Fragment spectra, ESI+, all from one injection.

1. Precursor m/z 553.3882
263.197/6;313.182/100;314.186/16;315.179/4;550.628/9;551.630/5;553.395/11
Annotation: Likely formula C30H58O5S ([M+Na]+, ion C30H58NaO5S+). Confidence 0.71. tR 7.7 min.
Chance of each structure for C30H58O5S [M+Na]+: Didodecyl 3,3'-sulphinylbispropionate, CCCCCCCCCCCCOC(=O)CC[S+]([O-])CCC(=O)OCCCCCCCCCCCC: 0.37 | not listed: 0.63
Peak formulas, by exact mass: 263.197 C15H28NaO2+ | 553.395 C30H58NaO5S+ precursor

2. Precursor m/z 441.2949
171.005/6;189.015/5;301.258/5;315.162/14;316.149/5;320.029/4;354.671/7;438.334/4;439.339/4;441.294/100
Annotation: Ion formula C26H42NaO4+; adduct and structure open. A better scan would help confirm this. tR 7.3 min.

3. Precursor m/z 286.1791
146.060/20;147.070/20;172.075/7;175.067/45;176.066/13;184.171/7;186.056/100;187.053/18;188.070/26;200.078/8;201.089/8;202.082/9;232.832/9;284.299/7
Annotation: Best ion formula, uncertain: C18H24NO2+. Confidence 0.60. tR 7.5 min.
Chance of each structure for C18H23NO2 [M+H]+: 1-hydroxy-2-(non-1-en-1-yl)quinolin-4-one, CCCCCCCC=Cc1cc(=O)c2ccccc2n1O: 0.20 | 1-hydroxy-2-[(E)-non-2-enyl]quinolin-4-one, CCCCCCC=CCc1cc(=O)c2ccccc2n1O: 0.10 | not listed: 0.70
Peak formulas, by exact mass: 146.060 C9H8NO+ | 172.075 C11H10NO+ | 186.056 C11H8NO2+ | 188.070 C11H10NO2+ (loss of C7H14) | 201.089 C13H13O2+ (loss of C5H11N)

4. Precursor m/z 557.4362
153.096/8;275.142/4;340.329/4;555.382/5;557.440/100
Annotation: Best ion formula, uncertain: C30H62NaO7+. Another ion of the same compound would help confirm this. tR 7.2 min.

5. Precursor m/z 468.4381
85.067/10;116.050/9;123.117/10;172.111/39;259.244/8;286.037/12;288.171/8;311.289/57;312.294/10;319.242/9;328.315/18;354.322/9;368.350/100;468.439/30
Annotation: Best ion formula, uncertain: C29H58NO3+. A better scan would help confirm this. tR 8.2 min.

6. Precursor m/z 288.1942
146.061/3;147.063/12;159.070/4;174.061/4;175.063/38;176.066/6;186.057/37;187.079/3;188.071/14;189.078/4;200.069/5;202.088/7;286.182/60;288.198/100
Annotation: Ion formula C18H26NO2+; adduct and structure open. tR 7.5 min.

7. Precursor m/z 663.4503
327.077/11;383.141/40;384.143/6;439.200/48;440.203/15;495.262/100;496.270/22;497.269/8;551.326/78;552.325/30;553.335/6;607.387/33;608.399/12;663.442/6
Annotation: Likely Tris(2,4-di-tert-butylphenyl)phosphate, CC(C)(C)c1ccc(OP(=O)(Oc2ccc(C(C)(C)C)cc2C(C)(C)C)Oc2ccc(C(C)(C)C)cc2C(C)(C)C)c(C(C)(C)C)c1 (C42H63O4P, [M+H]+). Class: Organic phosphoric acids and derivatives. Confidence 0.83. tR 7.2 min.
Chance of each structure for C42H63O4P [M+H]+: Tris(2,4-di-tert-butylphenyl)phosphate, CC(C)(C)c1ccc(OP(=O)(Oc2ccc(C(C)(C)C)cc2C(C)(C)C)Oc2ccc(C(C)(C)C)cc2C(C)(C)C)c(C(C)(C)C)c1: 0.83 | not listed: 0.17
Peak formulas, by exact mass: 383.141 C22H24O4P+ | 439.200 C26H32O4P+ | 495.262 C30H40O4P+ | 551.326 C34H48O4P+ | 607.387 C38H56O4P+ (loss of C4H8)

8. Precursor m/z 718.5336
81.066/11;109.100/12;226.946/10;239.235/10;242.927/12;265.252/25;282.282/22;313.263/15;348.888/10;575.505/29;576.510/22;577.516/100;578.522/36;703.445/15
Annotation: Best ion formula, uncertain: C39H77NO8P+. A better scan would help confirm this. Confidence 0.70. tR 8.6 min.
Peak formulas, by exact mass: 109.100 C8H13+ | 239.235 C16H31O+ | 265.252 C18H33O+ | 282.282 C18H36NO+ | 575.505 C37H67O4+ | 576.510 C33H71NO4P+ | 577.516 C37H69O4+ | 578.522 C33H73NO4P+

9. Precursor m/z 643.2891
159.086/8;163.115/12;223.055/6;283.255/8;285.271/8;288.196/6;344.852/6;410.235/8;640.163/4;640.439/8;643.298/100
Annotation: Best ion formula, uncertain: C33H50NaO7P2+. Another ion of the same compound would help confirm this. tR 7.1 min.

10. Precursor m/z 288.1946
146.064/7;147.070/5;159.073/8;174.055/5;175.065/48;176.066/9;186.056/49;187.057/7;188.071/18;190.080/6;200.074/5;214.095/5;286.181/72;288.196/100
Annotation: Ion formula C18H26NO2+; adduct and structure open. tR 8.4 min.

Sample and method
Source: Pseudomonas aeruginosa
Mass spectrometer: microTOF LC
Strain: PA14
Genotype: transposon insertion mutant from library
Extract: ethyl acetate/methanol
Data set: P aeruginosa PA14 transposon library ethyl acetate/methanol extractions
Tags: proteomics
Repository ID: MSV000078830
